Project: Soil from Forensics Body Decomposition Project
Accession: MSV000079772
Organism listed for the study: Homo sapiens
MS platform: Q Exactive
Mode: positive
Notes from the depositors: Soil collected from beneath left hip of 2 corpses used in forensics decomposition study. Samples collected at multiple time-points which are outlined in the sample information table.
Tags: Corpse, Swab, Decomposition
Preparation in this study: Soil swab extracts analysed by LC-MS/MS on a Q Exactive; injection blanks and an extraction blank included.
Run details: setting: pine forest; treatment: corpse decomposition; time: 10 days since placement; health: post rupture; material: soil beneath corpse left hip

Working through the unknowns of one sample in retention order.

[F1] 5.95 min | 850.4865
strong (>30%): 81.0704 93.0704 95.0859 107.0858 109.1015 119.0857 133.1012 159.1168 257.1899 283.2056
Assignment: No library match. Formula: undetermined. By mass alone: 119.0857 C9H11+, 109.1015 C8H13+, 95.0859 C7H11+, 93.0704 C7H9+, 81.0704 C6H9+.

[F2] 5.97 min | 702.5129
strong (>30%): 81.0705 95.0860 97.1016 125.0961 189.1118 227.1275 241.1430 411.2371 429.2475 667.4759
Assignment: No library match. Candidate ion formulas, none certain: C38H72NO10+, score 0.48. Losses from the precursor: H2O + NH3 to 667.4759. By mass alone: 97.1016 C7H13+, 95.0860 C7H11+, 81.0705 C6H9+.

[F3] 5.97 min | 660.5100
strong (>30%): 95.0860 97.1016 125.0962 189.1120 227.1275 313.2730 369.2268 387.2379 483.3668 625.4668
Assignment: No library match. Formula: undetermined. By mass alone: 97.1016 C7H13+, 95.0860 C7H11+.
